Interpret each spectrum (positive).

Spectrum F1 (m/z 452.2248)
strong (>30%): 298.201 84.081 [C5H10N+] 166.159 [C11H20N+]
medium (5-30%): 452.226 [C21H35NNaO8+ (precursor)] 299.204 123.117 [C9H15+]
weak (<5%): 140.070 [C7H10NO2+] 110.098 298.169 102.093 167.165 298.155 300.209
Annotation: [M+Na]+ of C21H35NO8; best candidate, uncertain: COC(=O)CCC(=O)OCCN1C(C)(C)CC(OC(=O)CCC(=O)OC)CC1(C)C. Retention 2.6 min.
Chance of each structure for C21H35NO8 [M+Na]+: 0.52 COC(=O)CCC(=O)OCCN1C(C)(C)CC(OC(=O)CCC(=O)OC)CC1(C)C; 0.48 none of these

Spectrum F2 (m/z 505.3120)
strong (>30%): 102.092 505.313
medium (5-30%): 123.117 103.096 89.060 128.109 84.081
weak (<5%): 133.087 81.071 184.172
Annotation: Fragments with one fitting formula: 123.117 C9H15+, 102.092 C5H12NO+, 89.060 C4H9O2+, 84.081 C5H10N+. Candidate ion formulas, none certain: C24H45N2O9+ 0.19. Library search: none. Retention 2.6 min.

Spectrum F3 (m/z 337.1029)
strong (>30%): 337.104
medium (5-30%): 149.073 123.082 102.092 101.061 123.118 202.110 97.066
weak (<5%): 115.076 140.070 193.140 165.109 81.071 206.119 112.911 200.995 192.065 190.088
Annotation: Ion formula probably C18H18NaO5+. This ion alone may not settle the call. Retention 2.6 min.

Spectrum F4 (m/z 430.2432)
strong (>30%): 216.123 [C10H18NO4+] 430.243 [C21H36NO8+ (precursor)]
medium (5-30%): 123.117 [C9H15+] 159.065 [C7H11O4+] 217.126 115.039 [C5H7O3+] 81.070 [C6H9+] 102.092 [C5H12NO+] 84.081 [C5H10N+ tetrahydropyridinium (piperidine type)] 99.044 [C5H7O2+]
weak (<5%): 176.092 [C7H14NO4+] 242.139 [C12H20NO4+] 124.120
Annotation: Likely COC(=O)CCC(=O)OCCN1C(C)(C)CC(OC(=O)CCC(=O)OC)CC1(C)C (C21H35NO8, [M+H]+). Retention 2.6 min.
Chance of each structure for C21H35NO8 [M+H]+: 0.78 COC(=O)CCC(=O)OCCN1C(C)(C)CC(OC(=O)CCC(=O)OC)CC1(C)C; 0.22 none of these

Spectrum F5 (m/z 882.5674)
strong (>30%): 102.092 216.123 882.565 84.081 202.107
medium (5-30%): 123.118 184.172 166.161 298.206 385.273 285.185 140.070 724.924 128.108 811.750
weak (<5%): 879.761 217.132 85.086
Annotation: Fragments with one fitting formula: 128.108 C7H14NO+, 102.092 C5H12NO+, 84.081 C5H10N+. Commonly read as 84.081 (lysine or pipecolate immonium), though other structures fit. No confident formula. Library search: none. Retention 2.7 min.

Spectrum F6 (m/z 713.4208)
strong (>30%): 216.123 [C10H18NO4+] 713.424 [C36H61N2O12+ (precursor)] 230.139 [C11H20NO4+] 202.108 [C9H16NO4+] 123.117 [C9H15+] 84.082 159.065 [C7H11O4+]
medium (5-30%): 284.191 217.130 102.093 298.206 [C19H26N2O+•] 231.144 81.071 [C6H9+] 312.220 173.082 [C8H13O4+] 285.185 [C19H25O2+] 166.161 [C11H20N+]
weak (<5%): 145.050 [C6H9O4+]
Annotation: Ion formula probably C36H61N2O12+. Retention 2.7 min.

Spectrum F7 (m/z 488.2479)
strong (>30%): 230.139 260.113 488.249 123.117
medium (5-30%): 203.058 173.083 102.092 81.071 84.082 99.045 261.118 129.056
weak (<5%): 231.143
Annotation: Fragments with one fitting formula: 173.083 C9H9N4+, 123.117 C9H15+. No confident formula. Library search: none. Retention 2.7 min.

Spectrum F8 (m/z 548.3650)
strong (>30%): 89.060 [C4H9O2+] 133.086 [C6H13O3+]
medium (5-30%): 177.114 87.045 103.076 [C5H11O2+] 102.093 191.129 [C9H19O4+] 403.872 400.456 87.875 529.320
weak (<5%): 205.025 85.929
Annotation: C24H54NO12+; most likely C24H50O12 as [M+NH4]+. No structure assigned. A better scan would help confirm this. Retention 2.7 min.
Chance of each structure for C24H50O12 [M+NH4]+: 0.45 COCCOCCOCCOCCOCCOCCOCCOCCOCCOCCOCCOC; 0.55 none of these

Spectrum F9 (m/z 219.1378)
strong (>30%): 177.091 [C11H13O2+] 219.138 [C14H19O2+ (precursor)] 90.977
medium (5-30%): 164.083 [C10H12O2+•] 163.078 178.094 191.110
weak (<5%): 149.062 121.066 165.087 149.097 174.986
Annotation: Ion formula probably C14H19O2+. Possibly formed in the source. Retention 2.7 min.

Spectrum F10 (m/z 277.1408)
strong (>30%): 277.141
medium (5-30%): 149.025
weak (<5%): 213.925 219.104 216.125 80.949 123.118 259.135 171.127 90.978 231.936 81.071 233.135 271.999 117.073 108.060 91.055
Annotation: Ion formula probably C14H22NaO4+. This ion alone may not settle the call. Retention 2.7 min.

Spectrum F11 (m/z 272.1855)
strong (>30%): 123.117 [C9H15+]
medium (5-30%): 81.070 [C6H9+] 115.039 [C5H7O3+] 272.186 [C14H26NO4+ (precursor)] 124.122 84.082 133.051 95.087
weak (<5%): 84.961 240.235 82.075 192.913 248.904
Annotation: Ion formula C14H26NO4+; adduct and structure open. A better scan would help confirm this. Retention 2.7 min.

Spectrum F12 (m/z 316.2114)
strong (>30%): 123.117 [C9H15+] 316.212 [C16H30NO5+ (precursor)]
medium (5-30%): 102.093 81.071 [C6H9+] 115.039 [C5H7O3+] 124.122 149.062 95.087 133.051
weak (<5%): 255.163
Annotation: Ion formula C16H30NO5+; adduct and structure open. A better scan would help confirm this. Retention 2.7 min.

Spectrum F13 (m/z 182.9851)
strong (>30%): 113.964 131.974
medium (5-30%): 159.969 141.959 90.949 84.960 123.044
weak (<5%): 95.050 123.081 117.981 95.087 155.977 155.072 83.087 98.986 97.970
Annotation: Reads as inorganic or metal-containing ion. Retention 2.7 min.

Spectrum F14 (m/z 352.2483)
strong (>30%): 352.248 [C20H34NO4+ (precursor)] 252.159 [C14H22NO3+]
medium (5-30%): 195.102 [C11H15O3+] 212.128 [C11H18NO3+] 253.163
weak (<5%): 84.082 102.092 [C5H12NO+] 113.060 [C6H9O2+] 151.077 196.105 213.132 252.134 278.179 230.143 85.066 123.082 97.066
Annotation: Ion formula probably C20H34NO4+. Retention 2.8 min.

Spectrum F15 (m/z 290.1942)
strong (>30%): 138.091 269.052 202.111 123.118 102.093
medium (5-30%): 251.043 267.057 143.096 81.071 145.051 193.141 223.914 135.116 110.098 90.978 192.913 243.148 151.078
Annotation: Ion formula probably C12H29NNaO5+. This ion alone may not settle the call. Much of the strong signal is not assigned to this ion. Retention 2.8 min.

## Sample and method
Listed for the study as a whole: Homo sapiens, environmental samples
Acquired on: Orbitrap (Q-Exactive)
Preparation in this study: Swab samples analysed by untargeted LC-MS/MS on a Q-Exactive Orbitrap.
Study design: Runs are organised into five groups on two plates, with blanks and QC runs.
Material: swab
Repository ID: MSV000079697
